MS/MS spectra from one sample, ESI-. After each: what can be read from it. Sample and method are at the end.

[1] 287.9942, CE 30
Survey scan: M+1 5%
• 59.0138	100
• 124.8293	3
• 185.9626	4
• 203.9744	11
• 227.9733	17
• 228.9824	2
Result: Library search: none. Ranked ion formulas (unconfirmed): C8H8N3O5P2- (93% of fragment height). Top candidate: [M-H]- of C8H9N3O5P2. Under C8H8N3O5P2-: peaks explained: 227.9733 C6H4N3O3P2-, 59.0138 C2H3O2-. Mass differences fit C2H4O2 to 227.9733. Retention 348 s.

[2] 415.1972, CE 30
• 53.9128	14
• 59.0137	100 C2H3O2-
• 87.0092	30 C3H3O3-
• 127.9865	14
Result: Composition C20H31O9-; not identified further. A better scan would help confirm this. The spectrum may be mixed. Retention 347 s.

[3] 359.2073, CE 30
• 59.0139	100 C2H3O2-
• 87.0091	15 C3H3O3-
• 103.0164	13
• 121.9334	13
• 127.0769	12 C7H11O2-
• 202.9568	14
Result: Best ion formula, uncertain: C18H31O7-. The spectrum may be mixed. Retention 349 s.

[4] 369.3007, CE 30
• 59.0139	35 C2H3O2-
• 99.0088	100 C4H3O3-
• 199.0604	18
• 369.3009	59 C22H41O4- precursor
Result: Likely formula C22H42O4 ([M-H]-, ion C22H41O4-). The spectrum may be mixed. Retention 347 s.
Ranked candidates for C22H42O4 [M-H]-: 30% 4-octadecoxy-4-oxobutanoic acid, CCCCCCCCCCCCCCCCCCOC(=O)CCC(=O)O | 19% 4-(16-methylheptadecoxy)-4-oxobutanoic acid, CC(C)CCCCCCCCCCCCCCCOC(=O)CCC(=O)O | 9% 4-octadecan-9-yloxy-4-oxobutanoic acid, CCCCCCCCCC(CCCCCCCC)OC(=O)CCC(=O)O | 42% something else

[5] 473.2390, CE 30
• 59.0138	100 C2H3O2-
• 87.0088	32 C3H3O3-
• 99.0441	19
• 229.2045	25
• 296.2662	21
• 441.1565	37
Result: Best ion formula, uncertain: C23H37O10-. A better scan would help confirm this. The spectrum may be mixed. Retention 348 s.

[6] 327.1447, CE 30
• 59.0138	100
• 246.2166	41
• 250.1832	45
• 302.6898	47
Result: Best ion formula, uncertain: C16H23O7-. A better scan would help confirm this. The spectrum may be mixed. Retention 347 s.

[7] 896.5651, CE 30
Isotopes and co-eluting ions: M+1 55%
• 107.0868	6 C8H11-
• 152.9966	7 C3H6O5P-
• 168.0420	8
• 177.1290	6 C12H17O-
• 181.0233	7
• 217.1594	8 C15H21O-
• 271.2084	16
• 281.2484	100 C18H33O2-
• 281.2864	9
• 284.8368	6
• 315.1973	24 C20H27O3-
• 506.3236	10 C29H46O7-•
• 519.3196	7
Result: Likely formula C46H80NO10P ([M+CH3COO]-, ion C48H83NO12P-). Retention 349 s.
Ranked candidates for C46H80NO10P [M+CH3COO]-: 14% CCCCCCCCC=CCCCCCCCC(=O)OCC(COP(=O)([O-])OCC[N+](C)(C)C)OC(=O)CCCC=CCC1C=CC(=O)C1C=CC(O)CCCCC | 7% CCCCCCC=CCCCCCCCCCC(=O)OC(COC(=O)CCCC=CCC1C=CC(=O)C1C=CC(O)CCCCC)COP(=O)([O-])OCC[N+](C)(C)C | 79% something else

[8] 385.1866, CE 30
• 59.0139	100 C2H3O2-
• 87.0092	33 C3H3O3-
• 125.1268	28
• 381.4132	29
Result: Best ion formula, uncertain: C19H29O8-. The spectrum may be mixed. Retention 347 s.

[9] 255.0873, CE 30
• 55.9587	38
• 77.9769	49
• 87.0084	100 C3H3O3- (C9H12O3 lost)
• 167.0704	66
• 173.0455	76 C7H9O5- (C5H6O lost)
Result: Best ion formula, uncertain: C12H15O6-. The spectrum may be mixed. Retention 349 s.

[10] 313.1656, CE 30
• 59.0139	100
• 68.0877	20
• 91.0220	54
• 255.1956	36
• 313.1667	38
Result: Best ion formula, uncertain: C16H25O6-. A better scan would help confirm this. The spectrum may be mixed. Retention 349 s.

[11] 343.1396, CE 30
• 59.0139	100 C2H3O2-
• 87.0090	78 C3H3O3-
• 283.2650	100
Result: Best ion formula, uncertain: C16H23O8-. A better scan would help confirm this. The spectrum may be mixed. Retention 349 s.

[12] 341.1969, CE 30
• 59.0142	100 C2H3O2-
• 87.0087	83 C3H3O3-
• 192.7794	59
• 295.2648	75
Result: Best ion formula, uncertain: C18H29O6-. The spectrum may be mixed. Retention 349 s.

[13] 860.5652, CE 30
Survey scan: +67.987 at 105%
• 115.9081	28
• 267.2333	75 C17H31O2-
• 293.2130	100 C18H29O3-
• 473.5214	28
Result: Tentatively the lipid PC 36:3;O2 (C44H82NO10P, [M+HCOO]-). A better scan would help confirm this. Retention 349 s.

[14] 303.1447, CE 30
• 59.0137	100 C2H3O2-
• 82.1114	21
• 87.0088	42 C3H3O3-
• 111.0588	23
• 113.0606	24 C6H9O2- (C8H14O5 lost)
• 243.1227	26
Result: Best ion formula, uncertain: C14H23O7-. The spectrum may be mixed. Retention 349 s.

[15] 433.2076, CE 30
• 57.0344	27 C3H5O-
• 59.0138	100 C2H3O2-
• 75.9234	21
• 87.0090	35 C3H3O3-
• 97.0656	31 C6H9O-
• 119.0126	20
• 244.9761	25
• 295.2644	80
Result: Best ion formula, uncertain: C20H33O10-. A better scan would help confirm this. The spectrum may be mixed. Retention 349 s.

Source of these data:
Organism: Caenorhabditis elegans
Instrument: Thermo Orbitrap ID-X Tribrid
Preparation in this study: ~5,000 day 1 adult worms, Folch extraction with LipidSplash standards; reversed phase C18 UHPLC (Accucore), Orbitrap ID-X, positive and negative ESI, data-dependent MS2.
Sample metadata: medium: NGM plates with OP50, 51 mM NaCl; time: day 1 adult; genotype: wild type; material: whole worms (day 1 adults); method: negative mode lipidomics, C18
Title: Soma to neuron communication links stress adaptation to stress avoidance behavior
